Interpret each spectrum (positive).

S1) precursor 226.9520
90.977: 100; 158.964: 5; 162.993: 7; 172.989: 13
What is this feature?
Likely inorganic or metal-containing ion. A better scan would help confirm this. (p = 0.74). Eluted at 24.9 min.

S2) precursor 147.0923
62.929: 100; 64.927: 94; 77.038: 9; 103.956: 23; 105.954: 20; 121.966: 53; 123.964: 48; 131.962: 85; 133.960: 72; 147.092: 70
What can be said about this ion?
Likely inorganic or metal-containing ion. (p = 0.80). Eluted at 24.8 min.

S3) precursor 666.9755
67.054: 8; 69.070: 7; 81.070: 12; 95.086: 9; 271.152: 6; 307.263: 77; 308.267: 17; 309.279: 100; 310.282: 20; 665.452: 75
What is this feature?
Small ions: 95.086 C7H11+, 81.070 C6H9+, 69.070 C5H9+, 67.054 C5H7+. Eluted at 24.7 min.

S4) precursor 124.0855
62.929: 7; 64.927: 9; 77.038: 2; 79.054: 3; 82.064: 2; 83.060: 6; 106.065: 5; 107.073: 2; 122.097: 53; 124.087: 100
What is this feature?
Small ions: 83.060 C4H7N2+, 79.054 C6H7+. Eluted at 24.1 min.

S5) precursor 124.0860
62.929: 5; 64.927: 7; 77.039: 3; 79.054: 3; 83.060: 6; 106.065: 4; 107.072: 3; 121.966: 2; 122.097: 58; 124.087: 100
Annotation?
Small ions: 83.060 C4H7N2+. Eluted at 25.0 min.

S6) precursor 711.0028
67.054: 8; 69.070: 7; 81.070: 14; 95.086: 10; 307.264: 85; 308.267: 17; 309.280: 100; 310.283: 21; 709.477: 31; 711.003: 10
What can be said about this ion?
Small ions: 95.086 C7H11+, 81.070 C6H9+, 69.070 C5H9+. Eluted at 25.0 min.

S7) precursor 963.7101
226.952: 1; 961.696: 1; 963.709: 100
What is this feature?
Tentative composition C54H100NaO12+. A better scan would help confirm this. Eluted at 24.3 min.

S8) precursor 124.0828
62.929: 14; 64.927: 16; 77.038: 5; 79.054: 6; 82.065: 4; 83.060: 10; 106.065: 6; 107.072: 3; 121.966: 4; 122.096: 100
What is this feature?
Unknown. Eluted at 24.5 min.

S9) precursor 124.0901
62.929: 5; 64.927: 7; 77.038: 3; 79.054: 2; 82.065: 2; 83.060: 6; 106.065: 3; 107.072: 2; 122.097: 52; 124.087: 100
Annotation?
No annotation. Eluted at 24.7 min.

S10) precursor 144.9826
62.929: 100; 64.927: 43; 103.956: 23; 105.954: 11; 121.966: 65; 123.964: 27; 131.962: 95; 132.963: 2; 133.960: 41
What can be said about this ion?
Likely inorganic or metal-containing ion. (p = 0.80). Eluted at 24.1 min.

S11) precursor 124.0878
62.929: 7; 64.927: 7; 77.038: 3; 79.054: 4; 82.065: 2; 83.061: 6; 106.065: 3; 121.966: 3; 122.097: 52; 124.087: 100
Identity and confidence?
Tentative composition C6H10N3+. Eluted at 24.6 min.

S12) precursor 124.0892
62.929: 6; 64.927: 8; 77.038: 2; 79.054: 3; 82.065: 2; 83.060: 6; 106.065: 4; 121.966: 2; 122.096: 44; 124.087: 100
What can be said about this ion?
Unassigned. Eluted at 24.0 min.

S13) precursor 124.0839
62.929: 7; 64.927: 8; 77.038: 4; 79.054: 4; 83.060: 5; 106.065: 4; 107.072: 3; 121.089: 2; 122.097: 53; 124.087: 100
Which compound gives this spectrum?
Unknown. Eluted at 23.5 min.

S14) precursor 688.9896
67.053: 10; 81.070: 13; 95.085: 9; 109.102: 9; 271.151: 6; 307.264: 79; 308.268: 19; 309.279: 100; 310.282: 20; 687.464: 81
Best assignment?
Small ions: 109.102 C8H13+, 95.085 C7H11+, 81.070 C6H9+. Eluted at 24.8 min.

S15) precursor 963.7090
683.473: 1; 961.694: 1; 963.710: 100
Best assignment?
Tentative composition C54H100NaO12+. A better scan would help confirm this. Eluted at 24.3 min.

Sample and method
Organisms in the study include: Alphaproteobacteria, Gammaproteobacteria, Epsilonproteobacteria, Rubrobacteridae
Instrument: maXis
Preparation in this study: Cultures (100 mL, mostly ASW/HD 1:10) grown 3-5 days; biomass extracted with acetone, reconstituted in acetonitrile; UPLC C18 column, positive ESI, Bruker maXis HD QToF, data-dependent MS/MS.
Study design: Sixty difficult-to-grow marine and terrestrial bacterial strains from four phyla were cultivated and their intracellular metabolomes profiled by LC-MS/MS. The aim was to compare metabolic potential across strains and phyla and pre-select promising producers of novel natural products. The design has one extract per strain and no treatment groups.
Material: bacterial cells
Method: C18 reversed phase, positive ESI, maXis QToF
Extract: acetone extract of biomass
Data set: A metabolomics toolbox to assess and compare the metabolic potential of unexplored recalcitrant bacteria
